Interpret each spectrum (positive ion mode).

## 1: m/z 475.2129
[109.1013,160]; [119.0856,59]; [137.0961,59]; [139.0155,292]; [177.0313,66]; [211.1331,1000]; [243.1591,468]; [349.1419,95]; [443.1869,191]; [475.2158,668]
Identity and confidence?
Losses from the precursor: CH4O to 443.1869. Fragments with one fitting formula: 137.0961 C9H13O+, 119.0856 C9H11+, 109.1013 C8H13+. No confident formula. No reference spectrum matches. Eluted at 5.3 min.

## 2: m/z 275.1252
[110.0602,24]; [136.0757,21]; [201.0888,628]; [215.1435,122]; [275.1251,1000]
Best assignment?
Likely formula C14H20O4 ([M+Na]+, ion C14H20NaO4+). This ion alone may not settle the call. Eluted at 5.4 min.
Annotated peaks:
201.0888 C11H14NaO2+ (loss of C3H6O2)
275.1251 C14H20NaO4+ (precursor)

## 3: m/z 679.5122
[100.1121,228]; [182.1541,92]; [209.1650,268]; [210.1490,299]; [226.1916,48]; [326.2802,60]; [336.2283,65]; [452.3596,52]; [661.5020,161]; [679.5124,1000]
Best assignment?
Tentatively O=C1CCCCC(=O)NCCCCCCNC(=O)CCCCC(=O)NCCCCCCNC(=O)CCCCC(=O)NCCCCCCN1 or a related isomer (C36H66N6O6, [M+H]+). Class: Lactams. Eluted at 5.4 min.
Candidates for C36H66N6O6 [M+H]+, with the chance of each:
O=C1CCCCC(=O)NCCCCCCNC(=O)CCCCC(=O)NCCCCCCNC(=O)CCCCC(=O)NCCCCCCN1: 35%
something else: 65%
Annotated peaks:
100.1121 C6H14N+
182.1541 C11H20NO+
209.1650 C12H21N2O+
210.1490 C12H20NO2+
226.1916 C12H24N3O+
326.2802 C18H36N3O2+
336.2283 C18H30N3O3+
452.3596 C24H46N5O3+
661.5020 C36H65N6O5+ (loss of H2O)
679.5124 C36H67N6O6+ (precursor)

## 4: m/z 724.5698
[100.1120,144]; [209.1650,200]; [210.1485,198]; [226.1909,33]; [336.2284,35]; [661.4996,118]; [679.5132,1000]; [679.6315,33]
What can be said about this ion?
Losses from the precursor: C2H7N to 679.5132. Fragments with one fitting formula: 100.1120 C6H14N+. No confident formula. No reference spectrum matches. Eluted at 5.4 min.

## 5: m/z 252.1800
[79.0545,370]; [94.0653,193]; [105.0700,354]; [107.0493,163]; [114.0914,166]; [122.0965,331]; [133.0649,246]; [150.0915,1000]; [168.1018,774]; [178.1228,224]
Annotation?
Candidate ion formulas, none certain: C11H26NO5+ 0.58. Assuming C11H26NO5+: assigned ions: 168.1018 C9H14NO2+, 150.0915 C9H12NO+, 133.0649 C9H9O+, 107.0493 C7H7O+, 105.0700 C8H9+, 79.0545 C6H7+. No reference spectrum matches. Eluted at 5.4 min.

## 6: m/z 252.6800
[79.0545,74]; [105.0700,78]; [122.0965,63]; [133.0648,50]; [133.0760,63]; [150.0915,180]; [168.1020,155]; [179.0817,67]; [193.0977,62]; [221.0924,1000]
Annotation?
No confident formula. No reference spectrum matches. Eluted at 5.5 min.

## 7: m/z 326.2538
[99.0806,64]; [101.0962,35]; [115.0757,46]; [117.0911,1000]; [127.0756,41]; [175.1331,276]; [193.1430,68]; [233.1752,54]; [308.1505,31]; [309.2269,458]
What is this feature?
Tentatively PPG (5), CC(O)COC(C)COC(C)COC(C)COC(C)CO or a related isomer (C15H32O6, [M+NH4]+). Class: Organooxygen compounds. Eluted at 5.5 min.
Candidates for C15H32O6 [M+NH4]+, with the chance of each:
PPG (5), CC(O)COC(C)COC(C)COC(C)COC(C)CO: 33%
OCCCOCCCOCCCOCCCOCCCO: 22%
CC(O)COCC(C)OCC(C)OCC(C)OCC(C)O (in silico): 6%
CC(O)COC(C)COCC(C)OCC(C)OCC(C)O: 4%
CC(O)COCC(C)OC(C)COCC(C)OC(C)CO: 3%
something else: 32%
Annotated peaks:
99.0806 C6H11O+
115.0757 C6H11O2+
117.0911 C6H13O2+
127.0756 C7H11O2+ (loss of C8H25NO4)
175.1331 C9H19O3+ (loss of C6H17NO3)
193.1430 C9H21O4+ (loss of C6H15NO2)
233.1752 C12H25O4+ (loss of C3H11NO2)
309.2269 C15H33O6+ (loss of NH3)

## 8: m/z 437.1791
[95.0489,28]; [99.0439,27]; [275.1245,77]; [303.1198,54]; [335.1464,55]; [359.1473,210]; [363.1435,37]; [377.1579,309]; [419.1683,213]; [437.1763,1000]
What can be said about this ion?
Tentative composition C20H30NaO9+. Eluted at 5.5 min.
Annotated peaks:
95.0489 C6H7O+
99.0439 C5H7O2+
275.1245 C14H20NaO4+ (loss of C6H10O5)
303.1198 C15H20NaO5+ (loss of C5H10O4)
335.1464 C16H24NaO6+ (loss of C4H6O3)
359.1473 C18H24NaO6+ (loss of C2H6O3)
363.1435 C19H23O7+ (loss of CH7NaO2)
377.1579 C18H26NaO7+ (loss of C2H4O2)
419.1683 C20H28NaO8+ (loss of H2O)
437.1763 C20H30NaO9+ (precursor)

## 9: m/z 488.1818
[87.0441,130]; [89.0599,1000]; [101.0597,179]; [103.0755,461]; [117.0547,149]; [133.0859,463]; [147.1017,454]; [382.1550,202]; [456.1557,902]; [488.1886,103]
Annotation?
Losses from the precursor: CH4O to 456.1557. Fragments with one fitting formula: 147.1017 C7H15O3+, 133.0859 C6H13O3+, 117.0547 C5H9O3+, 103.0755 C5H11O2+, 101.0597 C5H9O2+, 89.0599 C4H9O2+, 87.0441 C4H7O2+. Often a marker: 133.0859 (polyethylene glycol unit), 89.0599 (polyethylene glycol unit); isomers are possible. Candidate ion formulas, none certain: C27H26N3O6+ 0.28. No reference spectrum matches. Eluted at 5.5 min.

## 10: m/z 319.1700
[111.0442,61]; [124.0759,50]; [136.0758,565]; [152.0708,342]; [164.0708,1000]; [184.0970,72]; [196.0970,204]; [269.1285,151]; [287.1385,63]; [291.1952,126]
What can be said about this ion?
Fragments with one fitting formula: 124.0759 C7H10NO+, 111.0442 C6H7O2+. No confident formula. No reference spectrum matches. Eluted at 5.5 min.

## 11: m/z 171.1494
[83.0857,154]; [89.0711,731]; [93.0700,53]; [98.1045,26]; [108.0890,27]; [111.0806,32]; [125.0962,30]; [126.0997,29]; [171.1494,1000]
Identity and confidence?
Likely formula C9H18N2O ([M+H]+, ion C9H19N2O+). Eluted at 5.5 min.
Candidates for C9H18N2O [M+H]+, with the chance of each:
3-Cyclohexyl-1,1-dimethylurea, CN(C)C(=O)NC1CCCCC1: 24%
1-Cyclohexyl-3-ethylurea, CCNC(=O)NC1CCCCC1: 5%
something else: 71%
Annotated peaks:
83.0857 C6H11+ (loss of C3H8N2O)
89.0711 C3H9N2O+ (loss of C6H10)
93.0700 C7H9+ (loss of C2H10N2O)
111.0806 C7H11O+ (loss of C2H8N2)
125.0962 C8H13O+ (loss of CH6N2)
171.1494 C9H19N2O+ (precursor)

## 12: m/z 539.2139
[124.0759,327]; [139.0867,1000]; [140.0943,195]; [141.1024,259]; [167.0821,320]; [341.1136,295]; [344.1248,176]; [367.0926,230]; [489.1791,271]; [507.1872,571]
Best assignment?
Likely formula C27H30N4O8 ([M+H]+, ion C27H31N4O8+). Eluted at 5.5 min.
Annotated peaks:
124.0759 C7H10NO+
139.0867 C7H11N2O+
141.1024 C7H13N2O+
167.0821 C8H11N2O2+
341.1136 C18H17N2O5+ (loss of C9H14N2O3)
344.1248 C17H18N3O5+ (loss of C10H13NO3)
367.0926 C19H15N2O6+ (loss of C8H16N2O2)
489.1791 C26H25N4O6+ (loss of CH6O2)
507.1872 C26H27N4O7+ (loss of CH4O)

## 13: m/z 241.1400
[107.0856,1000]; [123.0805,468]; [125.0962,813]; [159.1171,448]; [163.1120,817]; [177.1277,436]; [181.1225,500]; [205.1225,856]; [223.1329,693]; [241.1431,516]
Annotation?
No confident formula. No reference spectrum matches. Eluted at 5.6 min.

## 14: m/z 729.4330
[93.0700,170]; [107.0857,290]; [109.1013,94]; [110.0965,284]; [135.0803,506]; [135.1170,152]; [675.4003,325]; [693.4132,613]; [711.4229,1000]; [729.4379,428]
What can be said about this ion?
Likely formula C40H60N2O10 ([M+H]+, ion C40H61N2O10+). Eluted at 5.6 min.
Annotated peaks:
93.0700 C7H9+
107.0857 C8H11+
109.1013 C8H13+
110.0965 C7H12N+
135.0803 C9H11O+
135.1170 C10H15+
675.4003 C40H55N2O7+ (loss of 3 H2O)
693.4132 C40H57N2O8+ (loss of 2 H2O)
711.4229 C40H59N2O9+ (loss of H2O)
729.4379 C40H61N2O10+ (precursor)

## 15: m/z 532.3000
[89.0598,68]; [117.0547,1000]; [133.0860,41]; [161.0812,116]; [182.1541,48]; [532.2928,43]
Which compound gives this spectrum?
Fragments with one fitting formula: 161.0812 C7H13O4+, 117.0547 C5H9O3+, 89.0598 C4H9O2+. No confident formula. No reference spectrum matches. Eluted at 5.6 min.

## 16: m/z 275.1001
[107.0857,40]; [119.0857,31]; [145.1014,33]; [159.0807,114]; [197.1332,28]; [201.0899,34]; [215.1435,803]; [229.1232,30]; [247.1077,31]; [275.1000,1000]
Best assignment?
Composition C12H16N2NaO4+; not identified further. This ion alone may not settle the call. Eluted at 5.6 min.

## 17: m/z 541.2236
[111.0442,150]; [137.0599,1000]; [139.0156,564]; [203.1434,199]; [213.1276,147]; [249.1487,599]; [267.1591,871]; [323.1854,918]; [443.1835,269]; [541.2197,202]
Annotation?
Fragments with one fitting formula: 111.0442 C6H7O2+. No confident formula. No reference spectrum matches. Eluted at 5.7 min.

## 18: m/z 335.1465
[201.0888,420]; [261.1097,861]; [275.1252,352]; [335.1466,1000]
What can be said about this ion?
Likely formula C16H24O6 ([M+Na]+, ion C16H24NaO6+). Eluted at 5.7 min.
Annotated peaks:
201.0888 C11H14NaO2+ (loss of C5H10O4)
261.1097 C13H18NaO4+ (loss of C3H6O2)
275.1252 C14H20NaO4+ (loss of C2H4O2)
335.1466 C16H24NaO6+ (precursor)

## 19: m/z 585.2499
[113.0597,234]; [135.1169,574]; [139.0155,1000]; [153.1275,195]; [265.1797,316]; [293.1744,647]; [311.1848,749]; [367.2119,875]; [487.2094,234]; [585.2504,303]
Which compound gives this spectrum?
Fragments with one fitting formula: 153.1275 C10H17O+, 135.1169 C10H15+, 113.0597 C6H9O2+. Candidate ion formulas, none certain: C27H46KO9S+ 0.09. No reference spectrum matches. Eluted at 5.7 min.

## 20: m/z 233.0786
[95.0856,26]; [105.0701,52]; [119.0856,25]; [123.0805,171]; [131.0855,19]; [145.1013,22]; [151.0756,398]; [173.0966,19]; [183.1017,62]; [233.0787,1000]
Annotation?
Tentative composition C11H14NaO4+. Eluted at 5.7 min.
Annotated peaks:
95.0856 C7H11+ (loss of C4H3NaO4)
105.0701 C8H9+ (loss of C3H5NaO4)
119.0856 C9H11+ (loss of C2H3NaO4)
123.0805 C8H11O+ (loss of C3H3NaO3)
131.0855 C10H11+ (loss of CH3NaO4)
151.0756 C9H11O2+ (loss of C2H3NaO2)
233.0787 C11H14NaO4+ (precursor)

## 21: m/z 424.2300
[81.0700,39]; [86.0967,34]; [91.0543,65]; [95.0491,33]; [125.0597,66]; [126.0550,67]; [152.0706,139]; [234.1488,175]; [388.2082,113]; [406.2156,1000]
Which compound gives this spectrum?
Losses from the precursor: 2 H2O to 388.2082. Fragments with one fitting formula: 152.0706 C8H10NO2+, 126.0550 C6H8NO2+, 125.0597 C7H9O2+, 91.0543 C7H7+. No confident formula. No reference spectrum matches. Eluted at 5.7 min.

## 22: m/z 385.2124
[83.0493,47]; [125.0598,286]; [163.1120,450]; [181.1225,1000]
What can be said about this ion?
Fragments with one fitting formula: 163.1120 C11H15O+, 125.0598 C7H9O2+. No confident formula. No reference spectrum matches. Eluted at 5.7 min.

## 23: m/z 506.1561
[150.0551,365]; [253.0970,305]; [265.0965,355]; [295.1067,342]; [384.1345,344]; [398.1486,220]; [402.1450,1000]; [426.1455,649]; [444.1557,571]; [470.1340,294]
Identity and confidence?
Reads as metal adduct ion. Eluted at 5.7 min.

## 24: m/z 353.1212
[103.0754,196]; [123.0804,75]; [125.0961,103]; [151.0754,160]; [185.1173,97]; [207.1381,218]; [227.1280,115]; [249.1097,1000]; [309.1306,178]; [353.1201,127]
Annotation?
Tentative composition C15H22NaO8+. Eluted at 5.7 min.
Annotated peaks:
103.0754 C5H11O2+
123.0804 C8H11O+
125.0961 C8H13O+
151.0754 C9H11O2+
185.1173 C10H17O3+ (loss of C5H5NaO5)
207.1381 C13H19O2+ (loss of C2H3NaO6)
227.1280 C12H19O4+ (loss of C3H3NaO4)
249.1097 C12H18NaO4+ (loss of C3H4O4)
309.1306 C14H22NaO6+ (loss of CO2)
353.1201 C15H22NaO8+ (precursor)

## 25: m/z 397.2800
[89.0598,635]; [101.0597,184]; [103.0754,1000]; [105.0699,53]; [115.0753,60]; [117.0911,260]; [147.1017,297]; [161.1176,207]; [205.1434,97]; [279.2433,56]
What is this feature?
Likely formula C19H40O8 ([M+H]+, ion C19H41O8+). Class: Organooxygen compounds. Eluted at 5.8 min.
Annotated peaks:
89.0598 C4H9O2+
101.0597 C5H9O2+
103.0754 C5H11O2+
105.0699 C8H9+
115.0753 C6H11O2+
117.0911 C6H13O2+
147.1017 C7H15O3+
161.1176 C8H17O3+
205.1434 C10H21O4+ (loss of C9H20O4)

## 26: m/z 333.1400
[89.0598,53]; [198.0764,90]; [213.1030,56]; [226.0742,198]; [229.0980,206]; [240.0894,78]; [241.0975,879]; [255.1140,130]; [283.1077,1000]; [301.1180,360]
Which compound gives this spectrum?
Fragments with one fitting formula: 89.0598 C4H9O2+. No confident formula. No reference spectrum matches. Eluted at 5.8 min.

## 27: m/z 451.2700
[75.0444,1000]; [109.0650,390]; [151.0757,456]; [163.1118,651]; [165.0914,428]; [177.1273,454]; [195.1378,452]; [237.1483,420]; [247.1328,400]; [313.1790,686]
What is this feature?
Fragments with one fitting formula: 163.1118 C11H15O+, 151.0757 C9H11O2+, 109.0650 C7H9O+, 75.0444 C3H7O2+. Candidate ion formulas, none certain: C26H35N4O3+ 0.44. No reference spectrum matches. Eluted at 5.8 min.

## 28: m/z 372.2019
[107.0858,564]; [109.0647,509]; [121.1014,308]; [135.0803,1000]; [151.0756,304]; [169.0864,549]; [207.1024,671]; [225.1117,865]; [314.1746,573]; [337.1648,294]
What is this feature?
Tentative composition C18H30NO7+. A better scan would help confirm this. Eluted at 5.9 min.
Annotated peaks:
107.0858 C8H11+
109.0647 C7H9O+
121.1014 C9H13+
135.0803 C9H11O+
151.0756 C9H11O2+
169.0864 C9H13O3+
207.1024 C12H15O3+ (loss of C6H15NO4)
225.1117 C12H17O4+ (loss of C6H13NO3)
337.1648 C18H25O6+ (loss of H2O + NH3)

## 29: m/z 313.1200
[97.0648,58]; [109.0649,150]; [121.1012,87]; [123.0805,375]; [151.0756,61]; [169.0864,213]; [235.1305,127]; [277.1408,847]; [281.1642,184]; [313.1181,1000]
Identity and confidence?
Fragments with one fitting formula: 169.0864 C9H13O3+, 123.0805 C8H11O+, 121.1012 C9H13+, 109.0649 C7H9O+, 97.0648 C6H9O+. No confident formula. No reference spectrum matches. Eluted at 5.9 min.

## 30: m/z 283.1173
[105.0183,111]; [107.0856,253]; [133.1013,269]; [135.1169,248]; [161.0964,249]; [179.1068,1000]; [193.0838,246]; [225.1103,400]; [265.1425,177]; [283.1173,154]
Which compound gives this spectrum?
Likely formula C14H18O6 ([M+H]+, ion C14H19O6+). Eluted at 5.9 min.
Annotated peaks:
105.0183 C3H5O4+ (loss of C11H14O2)
107.0856 C8H11+ (loss of C6H8O6)
133.1013 C10H13+ (loss of C4H6O6)
135.1169 C10H15+ (loss of C4H4O6)
161.0964 C11H13O+ (loss of C3H6O5)
179.1068 C11H15O2+ (loss of C3H4O4)
283.1173 C14H19O6+ (precursor)

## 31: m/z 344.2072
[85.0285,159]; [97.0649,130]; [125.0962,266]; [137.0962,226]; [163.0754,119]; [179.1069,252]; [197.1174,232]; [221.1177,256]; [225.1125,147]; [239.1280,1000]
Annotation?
Likely formula C17H26O6 ([M+NH4]+, ion C17H30NO6+). Eluted at 5.9 min.
Annotated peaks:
85.0285 C4H5O2+
97.0649 C6H9O+
125.0962 C8H13O+
137.0962 C9H13O+
163.0754 C10H11O2+ (loss of C7H19NO4)
179.1069 C11H15O2+ (loss of C6H15NO4)
197.1174 C11H17O3+ (loss of C6H13NO3)
225.1125 C12H17O4+ (loss of C5H13NO2)
239.1280 C13H19O4+ (loss of C4H11NO2)

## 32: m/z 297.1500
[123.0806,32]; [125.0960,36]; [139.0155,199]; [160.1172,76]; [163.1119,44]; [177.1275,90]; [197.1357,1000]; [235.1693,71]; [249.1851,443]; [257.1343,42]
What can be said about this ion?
Tentative composition C19H21O3+. May be an in-source fragment. Some main peaks are unassigned, so the spectrum may be mixed. Eluted at 6.0 min.

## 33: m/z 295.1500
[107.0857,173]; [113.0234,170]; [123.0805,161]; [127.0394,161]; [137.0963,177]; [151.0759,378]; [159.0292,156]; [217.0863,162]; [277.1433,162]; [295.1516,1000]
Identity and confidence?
Tentative composition C11H23N2O7+. The call may need more than this one scan. Eluted at 6.0 min.
Annotated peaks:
107.0857 C8H11+ (loss of C3H12N2O7)
113.0234 C5H5O3+ (loss of C6H18N2O4)
123.0805 C8H11O+ (loss of C3H12N2O6)
127.0394 C6H7O3+ (loss of C5H16N2O4)
137.0963 C9H13O+ (loss of C2H10N2O6)
151.0759 C9H11O2+ (loss of C2H12N2O5)
159.0292 C6H7O5+ (loss of C5H16N2O2)
295.1516 C11H23N2O7+ (precursor)

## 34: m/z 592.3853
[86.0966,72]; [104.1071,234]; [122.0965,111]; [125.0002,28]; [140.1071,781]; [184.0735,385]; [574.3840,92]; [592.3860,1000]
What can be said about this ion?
Candidate ion formulas, none certain: C33H54NO8+ 0.60. Assuming C33H54NO8+: peaks explained: 140.1071 C8H14NO+, 122.0965 C8H12N+, 104.1071 C5H14NO+, 86.0966 C5H12N+. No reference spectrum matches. Eluted at 6.0 min.

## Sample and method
Species: Pseudo-nitzschia hasleana
Instrument: Q-Exactive
Preparation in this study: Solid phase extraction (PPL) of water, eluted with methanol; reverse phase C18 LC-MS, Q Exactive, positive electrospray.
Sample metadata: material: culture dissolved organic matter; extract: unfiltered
Project: Pseudonitzschia Metabolomes
Accession: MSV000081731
